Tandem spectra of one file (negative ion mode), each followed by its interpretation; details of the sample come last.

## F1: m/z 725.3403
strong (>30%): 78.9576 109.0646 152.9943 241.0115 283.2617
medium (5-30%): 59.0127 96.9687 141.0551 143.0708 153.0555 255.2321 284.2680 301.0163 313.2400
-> No confident formula. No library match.

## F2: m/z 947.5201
strong (>30%): 78.9576 [O3P-] 411.3053 [C22H44NaO5-]
medium (5-30%): 96.9680 [H2O4P-] 116.9264 152.9938 283.2622 [C18H35O2-] 295.2255 [C18H31O3-] 295.2636 297.2452 412.3109 511.2272 512.2335 513.2309 535.8719
-> Tentative composition C49H81NaO14P-. This ion alone may not settle the call. Confidence 0.58.

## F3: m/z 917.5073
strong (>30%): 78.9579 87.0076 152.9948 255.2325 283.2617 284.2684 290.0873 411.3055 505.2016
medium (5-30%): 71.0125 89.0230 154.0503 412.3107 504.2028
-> No confident formula. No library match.

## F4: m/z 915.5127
strong (>30%): 283.2621 [C18H35O2-]
medium (5-30%): 78.9576 [O3P-] 152.9942 196.0381 284.2675 411.3058 480.3053 [C27H44O7-•] 481.3120 [C27H45O7-] 503.1961
weak (<5%): 87.0074 108.8985 140.0106 301.0163 504.2028
-> Tentative composition C48H81ClO12P-. This ion alone may not settle the call. Confidence 0.87.

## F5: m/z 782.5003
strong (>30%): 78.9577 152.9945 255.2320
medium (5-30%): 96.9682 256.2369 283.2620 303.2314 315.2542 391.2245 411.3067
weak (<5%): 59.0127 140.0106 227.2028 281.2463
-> No confident formula. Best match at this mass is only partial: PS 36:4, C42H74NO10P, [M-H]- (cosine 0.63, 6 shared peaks).

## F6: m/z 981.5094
strong (>30%): 78.9576 [O3P-] 152.9943 411.3058
medium (5-30%): 96.9681 [H2O4P-] 116.9270 241.0116 283.2622 [C18H35O2-] 301.0107 412.3107 433.2826 532.1888 550.1887 551.2014 [C20H41O13P2-] 569.2156
-> Tentative composition C47H83O17P2-. Confidence 0.68.

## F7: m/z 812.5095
strong (>30%): 78.9578 [O3P-] 152.9949 283.2632 [C18H35O2-]
medium (5-30%): 59.0127 [C2H3O2-] 96.9681 [H2O4P-] 140.0106 [C2H7NO4P-] 196.0354 255.2322 [C16H31O2-] 281.2464 [C18H33O2-] 284.2680 300.9995 301.0387 395.3110 411.3059
-> Tentative composition C43H75NO11P-. Confidence 0.57.

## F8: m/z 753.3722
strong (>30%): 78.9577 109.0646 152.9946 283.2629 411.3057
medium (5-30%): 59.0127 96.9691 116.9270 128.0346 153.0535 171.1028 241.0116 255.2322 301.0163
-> No confident formula. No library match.

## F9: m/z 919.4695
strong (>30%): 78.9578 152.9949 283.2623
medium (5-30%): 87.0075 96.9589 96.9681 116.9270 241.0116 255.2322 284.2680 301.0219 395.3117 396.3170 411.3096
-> No confident formula. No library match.

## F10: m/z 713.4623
strong (>30%): 283.2623 [C18H35O2-]
medium (5-30%): 78.9578 87.0441 [C4H7O2-] 131.0338 [C5H7O4-] 149.0601 [C9H9O2-] 152.9948 241.0113 284.2680
weak (<5%): 59.0127 96.9685 128.0346 255.2322 279.2319 281.2463
-> Tentative composition C42H65O9-. Confidence 0.51.

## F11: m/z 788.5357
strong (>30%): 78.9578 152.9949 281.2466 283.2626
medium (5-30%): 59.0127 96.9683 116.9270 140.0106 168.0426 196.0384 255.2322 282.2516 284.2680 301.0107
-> Probably PS 36:2, C42H78NO10P, as [M-H]-. The selected precursor is its M+2 isotope peak. Confidence 0.87.

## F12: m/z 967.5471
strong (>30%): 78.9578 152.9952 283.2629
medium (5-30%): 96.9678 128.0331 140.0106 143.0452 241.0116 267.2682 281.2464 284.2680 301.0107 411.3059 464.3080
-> No confident formula. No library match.

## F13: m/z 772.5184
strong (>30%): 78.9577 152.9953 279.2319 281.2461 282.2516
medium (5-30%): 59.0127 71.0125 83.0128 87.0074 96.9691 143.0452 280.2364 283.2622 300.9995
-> No confident formula. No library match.

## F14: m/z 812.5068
strong (>30%): 78.9577 [O3P-] 152.9946 301.0219
medium (5-30%): 59.0127 [C2H3O2-] 96.9681 [H2O4P-] 116.9270 137.9893 187.0458 283.2622 [C18H35O2-] 311.9702 511.4010 [C33H53NO3-•] 585.6017 701.6680
-> Tentative composition C43H75NO11P-. Confidence 0.68.

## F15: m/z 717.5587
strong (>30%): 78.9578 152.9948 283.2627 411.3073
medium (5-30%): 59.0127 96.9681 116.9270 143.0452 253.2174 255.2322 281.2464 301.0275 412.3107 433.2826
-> No confident formula. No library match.

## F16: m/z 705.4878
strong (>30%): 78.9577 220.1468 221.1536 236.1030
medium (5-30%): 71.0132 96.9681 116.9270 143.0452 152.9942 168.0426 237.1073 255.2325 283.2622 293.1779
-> No confident formula. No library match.

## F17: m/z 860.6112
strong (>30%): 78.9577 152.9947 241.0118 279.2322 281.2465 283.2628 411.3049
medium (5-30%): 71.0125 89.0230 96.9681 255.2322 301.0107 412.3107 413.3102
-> No confident formula. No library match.

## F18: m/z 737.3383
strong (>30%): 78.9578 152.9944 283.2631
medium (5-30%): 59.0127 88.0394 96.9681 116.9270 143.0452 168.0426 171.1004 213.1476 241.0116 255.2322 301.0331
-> No confident formula. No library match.

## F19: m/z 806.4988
strong (>30%): 78.9578 [O3P-] 152.9946 255.2320 [C16H31O2-] 283.2623 [C18H35O2-] 411.3057 [C22H44NaO5-]
medium (5-30%): 96.9684 [H2O4P-] 224.0700 [C14H10NO2-] 281.2466 [C18H33O2-] 284.2680
weak (<5%): 59.0127 [C2H3O2-] 168.0422 256.2364 269.2113 279.2304
-> Tentative composition C42H74NNaO10P-. This ion alone may not settle the call. Confidence 0.50.

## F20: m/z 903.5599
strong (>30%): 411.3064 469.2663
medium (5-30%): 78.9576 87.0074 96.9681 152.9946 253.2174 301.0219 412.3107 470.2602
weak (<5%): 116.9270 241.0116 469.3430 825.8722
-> Tentative composition C47H84O14P-.

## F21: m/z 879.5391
strong (>30%): 78.9576 [O3P-] 152.9941 411.3049
medium (5-30%): 96.9691 [H2O4P-] 140.0106 [C6H4O4-•] 196.0384 227.2018 269.2492 412.3107 465.2224 [C21H38O9P-] 465.3193 [C27H45O6-] 466.2258 467.2325 485.2358
-> Tentative composition C48H80O12P-.

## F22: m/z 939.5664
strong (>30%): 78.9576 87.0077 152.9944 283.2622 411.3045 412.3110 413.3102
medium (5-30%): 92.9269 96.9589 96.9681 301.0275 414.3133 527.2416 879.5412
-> Mass differences fit C2H4O2 to 879.5412. No confident formula. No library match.

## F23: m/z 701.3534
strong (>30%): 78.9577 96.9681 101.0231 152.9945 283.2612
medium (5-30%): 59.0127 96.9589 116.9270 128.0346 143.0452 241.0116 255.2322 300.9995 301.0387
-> No confident formula. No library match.

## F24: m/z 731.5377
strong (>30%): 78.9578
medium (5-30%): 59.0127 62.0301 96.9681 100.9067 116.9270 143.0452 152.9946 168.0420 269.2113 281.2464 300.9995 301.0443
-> No confident formula. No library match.

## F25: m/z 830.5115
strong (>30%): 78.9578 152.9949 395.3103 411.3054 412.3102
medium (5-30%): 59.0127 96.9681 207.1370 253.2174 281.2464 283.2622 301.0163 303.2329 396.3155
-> No confident formula. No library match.

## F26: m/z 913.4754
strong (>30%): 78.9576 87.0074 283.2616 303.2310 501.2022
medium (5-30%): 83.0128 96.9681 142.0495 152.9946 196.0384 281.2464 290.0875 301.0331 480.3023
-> No confident formula. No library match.

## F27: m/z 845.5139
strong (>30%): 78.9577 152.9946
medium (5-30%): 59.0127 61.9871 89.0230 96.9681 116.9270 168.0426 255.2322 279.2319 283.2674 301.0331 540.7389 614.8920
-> No confident formula. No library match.

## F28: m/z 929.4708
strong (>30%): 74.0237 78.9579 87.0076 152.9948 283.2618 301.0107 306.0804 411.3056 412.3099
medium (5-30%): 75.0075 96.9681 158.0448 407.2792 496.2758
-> No confident formula. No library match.

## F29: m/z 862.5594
strong (>30%): 78.9577 [O3P-] 152.9946 241.0116 283.2622 [C18H35O2-]
medium (5-30%): 89.0230 [C3H5O3-] 96.9681 [H2O4P-] 101.0232 [C4H5O3-] 116.9270 223.0009 255.2322 [C16H31O2-] 281.2464 [C18H33O2-] 301.0051 301.0387 798.3248
-> Probably PC 40:7;O2, C48H82NO10P, as [M-H]-. Confidence 0.75.

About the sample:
Species named by the depositors: Rattus norvegicus
MS platform: Thermo Q Exactive HF-X Orbitrap
Run details: method: negative ion mode, reversed phase HSS T3; material: Rat H9C2 cell line; chromatography: Reversed phase; ACQUITY UPLC HSS T3 (100 x 2.1mm,1.8um)
Data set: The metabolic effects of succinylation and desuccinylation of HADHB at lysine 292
